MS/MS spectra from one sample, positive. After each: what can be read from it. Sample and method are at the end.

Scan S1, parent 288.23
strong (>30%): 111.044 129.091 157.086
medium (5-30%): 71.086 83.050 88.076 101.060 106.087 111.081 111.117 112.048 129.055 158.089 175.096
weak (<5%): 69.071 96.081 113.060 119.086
Low-mass fragments fit 129.055 C6H9O3+, 111.117 C8H15+, 111.081 C7H11O+, 106.087 C4H12NO2+, 101.060 C5H9O2+, 88.076 C4H10NO+, 83.050 C5H7O+, 71.086 C5H11+. Elutes at 1369 s.

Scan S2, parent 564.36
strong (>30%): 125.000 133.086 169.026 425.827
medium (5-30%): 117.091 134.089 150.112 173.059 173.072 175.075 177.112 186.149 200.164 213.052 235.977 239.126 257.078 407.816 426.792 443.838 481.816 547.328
Low-mass fragments fit 117.091 C6H13O2+. Elutes at 1369 s.

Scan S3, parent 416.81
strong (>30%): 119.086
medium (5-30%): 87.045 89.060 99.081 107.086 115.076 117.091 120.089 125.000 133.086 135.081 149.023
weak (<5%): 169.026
Low-mass fragments fit 119.086 C9H11+, 117.091 C6H13O2+, 115.076 C6H11O2+, 107.086 C8H11+, 99.081 C6H11O+, 89.060 C4H9O2+, 87.045 C4H7O2+. Commonly read as 89.060 (polyethylene glycol unit), though other structures fit. Elutes at 1370 s.

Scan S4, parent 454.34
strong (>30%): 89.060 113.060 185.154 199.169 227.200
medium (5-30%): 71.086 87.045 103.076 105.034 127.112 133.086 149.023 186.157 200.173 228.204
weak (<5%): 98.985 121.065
Low-mass fragments fit 127.112 C8H15O+, 113.060 C6H9O2+, 103.076 C5H11O2+, 89.060 C4H9O2+, 87.045 C4H7O2+, 71.086 C5H11+. Commonly read as 89.060 (polyethylene glycol unit), though other structures fit. Elutes at 1371 s.

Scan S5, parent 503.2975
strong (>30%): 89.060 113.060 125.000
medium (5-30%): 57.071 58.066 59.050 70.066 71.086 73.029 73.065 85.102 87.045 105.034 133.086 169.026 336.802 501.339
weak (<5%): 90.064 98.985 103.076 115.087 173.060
Low-mass fragments fit 113.060 C6H9O2+, 89.060 C4H9O2+, 87.045 C4H7O2+, 85.102 C6H13+, 73.065 C4H9O+, 73.029 C3H5O2+, 71.086 C5H11+, 70.066 C4H8N+, 59.050 C3H7O+. Commonly read as 89.060 (polyethylene glycol unit), though other structures fit. Elutes at 1371 s.

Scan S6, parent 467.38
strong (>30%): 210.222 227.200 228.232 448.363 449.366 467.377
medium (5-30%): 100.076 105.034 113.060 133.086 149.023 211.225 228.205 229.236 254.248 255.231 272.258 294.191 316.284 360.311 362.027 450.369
Low-mass fragments fit 113.060 C6H9O2+, 100.076 C5H10NO+. Elutes at 1372 s.

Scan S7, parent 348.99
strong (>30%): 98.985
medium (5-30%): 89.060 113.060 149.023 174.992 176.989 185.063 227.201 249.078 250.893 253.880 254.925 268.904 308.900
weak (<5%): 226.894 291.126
Low-mass fragments fit 113.060 C6H9O2+, 89.060 C4H9O2+. Elutes at 1372 s.

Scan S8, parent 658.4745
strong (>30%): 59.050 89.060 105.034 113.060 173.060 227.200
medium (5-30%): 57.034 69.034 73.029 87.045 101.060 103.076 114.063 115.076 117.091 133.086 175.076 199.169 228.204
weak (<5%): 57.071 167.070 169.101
Low-mass fragments fit 117.091 C6H13O2+, 115.076 C6H11O2+, 113.060 C6H9O2+, 103.076 C5H11O2+, 101.060 C5H9O2+, 89.060 C4H9O2+, 87.045 C4H7O2+, 73.029 C3H5O2+, 69.034 C4H5O+, 59.050 C3H7O+. Commonly read as 89.060 (polyethylene glycol unit), though other structures fit. Elutes at 1372 s.

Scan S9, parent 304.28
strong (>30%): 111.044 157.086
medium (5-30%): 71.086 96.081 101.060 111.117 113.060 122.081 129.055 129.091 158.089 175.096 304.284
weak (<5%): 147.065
Low-mass fragments fit 101.060 C5H9O2+, 96.081 C6H10N+, 71.086 C5H11+. Elutes at 1373 s.

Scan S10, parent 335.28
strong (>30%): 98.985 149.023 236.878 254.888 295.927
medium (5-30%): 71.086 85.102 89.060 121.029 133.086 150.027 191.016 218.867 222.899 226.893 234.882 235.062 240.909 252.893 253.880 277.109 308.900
Low-mass fragments fit 121.029 C7H5O2+, 89.060 C4H9O2+, 85.102 C6H13+, 71.086 C5H11+. Commonly read as 89.060 (polyethylene glycol unit), though other structures fit. Elutes at 1373 s.

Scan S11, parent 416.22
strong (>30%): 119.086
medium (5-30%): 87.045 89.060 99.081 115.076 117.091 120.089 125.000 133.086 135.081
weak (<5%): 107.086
Low-mass fragments fit 119.086 C9H11+, 117.091 C6H13O2+, 115.076 C6H11O2+, 99.081 C6H11O+, 89.060 C4H9O2+, 87.045 C4H7O2+. Commonly read as 89.060 (polyethylene glycol unit), though other structures fit. Elutes at 1374 s.

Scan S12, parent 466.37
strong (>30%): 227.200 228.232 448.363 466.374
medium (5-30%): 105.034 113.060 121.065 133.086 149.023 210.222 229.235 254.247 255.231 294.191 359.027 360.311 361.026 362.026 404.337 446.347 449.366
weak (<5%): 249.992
Low-mass fragments fit 121.065 C8H9O+, 113.060 C6H9O2+. Elutes at 1376 s.

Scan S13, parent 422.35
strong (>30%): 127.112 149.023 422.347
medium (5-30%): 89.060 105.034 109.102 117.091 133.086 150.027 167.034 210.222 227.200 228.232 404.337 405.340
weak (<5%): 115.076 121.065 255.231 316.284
Low-mass fragments fit 127.112 C8H15O+, 117.091 C6H13O2+, 109.102 C8H13+, 89.060 C4H9O2+. Elutes at 1376 s.

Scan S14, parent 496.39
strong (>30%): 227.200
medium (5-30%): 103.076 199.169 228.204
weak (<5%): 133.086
Low-mass fragments fit 103.076 C5H11O2+. Elutes at 1378 s.

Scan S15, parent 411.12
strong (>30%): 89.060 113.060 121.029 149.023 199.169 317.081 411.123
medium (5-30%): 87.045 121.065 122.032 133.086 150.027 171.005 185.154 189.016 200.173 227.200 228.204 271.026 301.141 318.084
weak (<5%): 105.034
Low-mass fragments fit 121.065 C8H9O+, 113.060 C6H9O2+, 89.060 C4H9O2+, 87.045 C4H7O2+. Commonly read as 89.060 (polyethylene glycol unit), though other structures fit. Elutes at 1379 s.

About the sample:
Organism or sample type: Theonella swinhoei
Acquired on: Q Exactive
Material: whole sponge
Strain: yellow chemotype
Title: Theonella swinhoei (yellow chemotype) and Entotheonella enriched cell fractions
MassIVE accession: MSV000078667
